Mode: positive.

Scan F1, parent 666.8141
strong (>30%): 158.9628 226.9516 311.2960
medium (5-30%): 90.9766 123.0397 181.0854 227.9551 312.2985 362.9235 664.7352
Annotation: Reads as inorganic or metal-containing ion. tR 12.3 min.

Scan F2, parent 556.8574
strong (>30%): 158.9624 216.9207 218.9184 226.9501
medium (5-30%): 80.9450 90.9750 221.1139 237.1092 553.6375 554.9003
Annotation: Reads as inorganic or metal-containing ion. tR 11.4 min.

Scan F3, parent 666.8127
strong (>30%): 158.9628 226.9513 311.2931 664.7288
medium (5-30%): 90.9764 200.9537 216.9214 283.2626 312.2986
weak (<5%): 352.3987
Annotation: Reads as inorganic or metal-containing ion. tR 12.3 min.

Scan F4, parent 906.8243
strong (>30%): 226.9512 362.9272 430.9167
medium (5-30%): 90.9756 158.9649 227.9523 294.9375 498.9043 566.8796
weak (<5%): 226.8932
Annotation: Probably not a sample metabolite as such: salt cluster ion, C13H13O26Na14+. tR 12.5 min.

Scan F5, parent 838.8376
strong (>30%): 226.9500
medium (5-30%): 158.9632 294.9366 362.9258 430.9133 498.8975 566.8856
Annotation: Probably not a sample metabolite as such: salt cluster ion, C12H8O20F6Na11+. tR 12.5 min.

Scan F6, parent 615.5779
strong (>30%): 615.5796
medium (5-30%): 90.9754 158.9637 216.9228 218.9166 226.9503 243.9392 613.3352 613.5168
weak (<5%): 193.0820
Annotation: Reads as inorganic or metal-containing ion. tR 11.3 min.

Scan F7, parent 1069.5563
strong (>30%): 145.0491 [C6H9O4+] 423.3613 [C30H47O+] 424.3657
medium (5-30%): 127.0375 [C6H7O3+] 141.0163 217.1943 [C16H25+] 365.3201 [C27H41+] 405.3509 [C30H45+] 441.3724 [C30H49O2+] 567.4006
Annotation: Likely Soyasaponin bg, CC1=C(O)C(=O)CC(OC2CC(C)(C)CC3C4=CCC5C6(C)CCC(OC7OC(C(=O)O)C(O)C(O)C7OC7OC(CO)C(O)C(O)C7OC7OC(C)C(O)C(O)C7O)C(C)(CO)C6CCC5(C)C4(C)CCC23C)O1 or a close isomer (C54H84O21, [M+H]+). tR 6.1 min.
Chance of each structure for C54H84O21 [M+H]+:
  Soyasaponin bg, CC1=C(O)C(=O)CC(OC2CC(C)(C)CC3C4=CCC5C6(C)CCC(OC7OC(C(=O)O)C(O)C(O)C7OC7OC(CO)C(O)C(O)C7OC7OC(C)C(O)C(O)C7O)C(C)(CO)C6CCC5(C)C4(C)CCC23C)O1: 70%
  something else: 30%

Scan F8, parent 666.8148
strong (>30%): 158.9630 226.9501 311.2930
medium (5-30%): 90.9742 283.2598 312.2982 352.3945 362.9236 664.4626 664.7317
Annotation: Reads as inorganic or metal-containing ion. tR 12.6 min.

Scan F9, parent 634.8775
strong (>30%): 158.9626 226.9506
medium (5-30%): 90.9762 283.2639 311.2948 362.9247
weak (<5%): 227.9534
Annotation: Reads as inorganic or metal-containing ion. tR 12.2 min.

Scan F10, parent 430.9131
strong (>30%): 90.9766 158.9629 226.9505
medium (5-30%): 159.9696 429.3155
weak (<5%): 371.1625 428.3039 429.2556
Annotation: Probably not a sample metabolite as such: salt cluster ion, C6H6O12Na7+. tR 11.7 min.

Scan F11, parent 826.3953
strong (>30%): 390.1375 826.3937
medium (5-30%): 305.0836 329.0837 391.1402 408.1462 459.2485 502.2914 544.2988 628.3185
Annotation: Formula: undetermined. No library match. tR 6.7 min.

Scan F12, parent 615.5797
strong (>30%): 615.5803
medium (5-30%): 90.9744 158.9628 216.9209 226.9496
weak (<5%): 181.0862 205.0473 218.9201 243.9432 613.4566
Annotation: Reads as inorganic or metal-containing ion. tR 11.4 min.

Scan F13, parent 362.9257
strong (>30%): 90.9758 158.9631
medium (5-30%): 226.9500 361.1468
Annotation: Reads as inorganic or metal-containing ion. tR 12.2 min.

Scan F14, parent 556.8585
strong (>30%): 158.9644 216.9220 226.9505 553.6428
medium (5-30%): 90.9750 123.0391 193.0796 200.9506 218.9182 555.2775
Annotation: Reads as inorganic or metal-containing ion. tR 11.5 min.

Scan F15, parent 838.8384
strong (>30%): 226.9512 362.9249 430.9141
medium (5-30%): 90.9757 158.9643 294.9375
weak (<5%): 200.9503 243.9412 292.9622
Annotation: Probably not a sample metabolite as such: salt cluster ion, C12H8O20F6Na11+. tR 11.9 min.

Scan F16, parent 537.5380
strong (>30%): 282.2793 [C18H36NO+]
medium (5-30%): 200.9530 281.2940 [C18H37N2+] 283.2833 299.3049 [C18H39N2O+]
weak (<5%): 256.2633 300.3090 537.5372 [precursor]
Annotation: Ion formula probably C34H69N2O2+. This scan alone may not settle the call. tR 11.8 min.
Chance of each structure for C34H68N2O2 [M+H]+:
  N-[2-(hexadecanoylamino)ethyl]hexadecanamide, CCCCCCCCCCCCCCCC(=O)NCCNC(=O)CCCCCCCCCCCCCCC: 38%
  something else: 62%

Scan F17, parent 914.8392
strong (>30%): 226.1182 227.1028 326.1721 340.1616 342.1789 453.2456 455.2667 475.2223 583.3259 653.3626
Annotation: Formula: undetermined. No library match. tR 5.1 min.

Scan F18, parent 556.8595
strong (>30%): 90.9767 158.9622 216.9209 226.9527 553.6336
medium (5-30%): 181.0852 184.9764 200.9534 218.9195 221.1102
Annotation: Reads as inorganic or metal-containing ion. tR 11.2 min.

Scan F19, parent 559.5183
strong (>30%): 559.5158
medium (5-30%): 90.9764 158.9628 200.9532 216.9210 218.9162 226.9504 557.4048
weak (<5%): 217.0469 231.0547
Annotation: Reads as inorganic or metal-containing ion. tR 11.6 min.

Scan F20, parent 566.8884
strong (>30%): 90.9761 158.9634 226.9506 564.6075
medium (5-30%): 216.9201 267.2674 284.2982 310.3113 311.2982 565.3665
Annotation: Reads as inorganic or metal-containing ion. tR 11.4 min.

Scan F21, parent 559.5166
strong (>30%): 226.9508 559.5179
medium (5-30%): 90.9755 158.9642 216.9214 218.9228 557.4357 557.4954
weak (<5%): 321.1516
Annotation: Reads as inorganic or metal-containing ion. tR 11.1 min.

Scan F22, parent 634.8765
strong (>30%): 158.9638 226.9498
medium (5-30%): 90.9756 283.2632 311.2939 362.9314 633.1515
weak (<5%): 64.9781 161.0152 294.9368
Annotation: Reads as inorganic or metal-containing ion. tR 11.7 min.

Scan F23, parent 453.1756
strong (>30%): 149.0226 [C8H5O3+] 155.0696 [C8H11O3+] 193.0492 [C10H9O4+] 237.0766 453.1743 [precursor]
medium (5-30%): 111.0433 [C6H7O2+] 194.0529 255.0838 [C12H15O6+] 281.1022 [C14H17O6+] 409.1475 [C20H25O9+]
Annotation: [M+H]+ of C22H28O10; a weak lead is O=C1CCCCC(=O)OCCOCCOC(=O)c2cccc(c2)C(=O)OCCOCCO1 or something close to it. Likely class: Carboxylic acids and derivatives. tR 5.5 min.
Chance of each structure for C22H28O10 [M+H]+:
  O=C1CCCCC(=O)OCCOCCOC(=O)c2ccccc2C(=O)OCCOCCO1: 30%
  O=C1CCCCC(=O)OCCOCCOC(=O)c2cccc(c2)C(=O)OCCOCCO1: 23%
  O=C1CCCCC(=O)OCCOCCOC(=O)c2ccc(cc2)C(=O)OCCOCCO1 (in silico): 3%
  something else: 44%

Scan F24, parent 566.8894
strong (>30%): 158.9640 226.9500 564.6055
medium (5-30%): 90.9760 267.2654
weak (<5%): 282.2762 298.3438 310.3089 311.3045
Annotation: Reads as inorganic or metal-containing ion. tR 11.9 min.

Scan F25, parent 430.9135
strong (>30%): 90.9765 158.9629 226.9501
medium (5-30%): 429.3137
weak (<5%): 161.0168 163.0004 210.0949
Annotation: Probably not a sample metabolite as such: salt cluster ion, C6H6O12Na7+. tR 12.2 min.

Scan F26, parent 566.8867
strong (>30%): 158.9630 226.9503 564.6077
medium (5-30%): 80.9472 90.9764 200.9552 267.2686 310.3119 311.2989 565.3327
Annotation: Reads as inorganic or metal-containing ion. tR 11.3 min.

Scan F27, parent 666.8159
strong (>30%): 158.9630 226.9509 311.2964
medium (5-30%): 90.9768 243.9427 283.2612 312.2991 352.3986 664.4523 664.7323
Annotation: Reads as inorganic or metal-containing ion. tR 12.2 min.

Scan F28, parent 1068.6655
strong (>30%): 603.5376 604.5408
medium (5-30%): 220.0366 [C7H11NO5P+] 250.0444 466.1309 605.5391 822.5698 823.5602 1065.6406 1068.6509 [precursor]
Annotation: Likely formula C53H98NO18P ([M+H]+, ion C53H99NO18P+). This scan alone may not settle the call. tR 9.5 min.
Chance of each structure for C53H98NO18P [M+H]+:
  CCCCCCCCC=CCCCCCCCC(=O)OCC(COP(=O)(O)OCCNCC1(O)OCC(O)C(OC2OC(CO)C(O)C(O)C2O)C1O)OC(=O)CCCCCCCC=CCCCCCCCC (in silico): 10%
  something else: 90%

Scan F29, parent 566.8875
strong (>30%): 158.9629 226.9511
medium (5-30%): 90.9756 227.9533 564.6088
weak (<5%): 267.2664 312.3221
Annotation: Reads as inorganic or metal-containing ion. tR 12.5 min.

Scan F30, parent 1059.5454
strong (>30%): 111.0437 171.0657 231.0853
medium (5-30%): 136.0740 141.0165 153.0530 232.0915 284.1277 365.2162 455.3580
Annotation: Small ions: 111.0437 C6H7O2+. Formula: undetermined. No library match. tR 5.2 min.

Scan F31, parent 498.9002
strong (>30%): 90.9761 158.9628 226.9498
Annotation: Probably not a sample metabolite as such: salt cluster ion, C7H3O10F6Na6+. tR 12.4 min.

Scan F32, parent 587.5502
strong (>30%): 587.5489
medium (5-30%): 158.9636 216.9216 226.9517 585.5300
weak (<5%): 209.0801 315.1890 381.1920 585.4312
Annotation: Reads as inorganic or metal-containing ion. tR 12.4 min.

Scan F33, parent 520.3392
strong (>30%): 104.1065 [C5H14NO+] 184.0725 [C5H15NO4P+]
medium (5-30%): 86.0949 146.9810 166.0628 [C5H13NO3P+] 185.0752 313.2747 459.2482 518.3223 520.3400 [precursor]
Annotation: Tentatively the lipid LPC 18:2 (C26H50NO7P, [M+H]+). tR 6.9 min.

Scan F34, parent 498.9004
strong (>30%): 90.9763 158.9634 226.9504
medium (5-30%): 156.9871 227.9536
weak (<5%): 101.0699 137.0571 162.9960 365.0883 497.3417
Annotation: Probably not a sample metabolite as such: salt cluster ion, C7H3O10F6Na6+. tR 11.9 min.

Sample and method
Source given for the study: food metagenome
Mass spectrometer: maXis
Material: ready-to-use supplementary food
Extract: methanol
Method: C18 RP-UHPLC maXis positive
Project: Peanut powders and RUSF
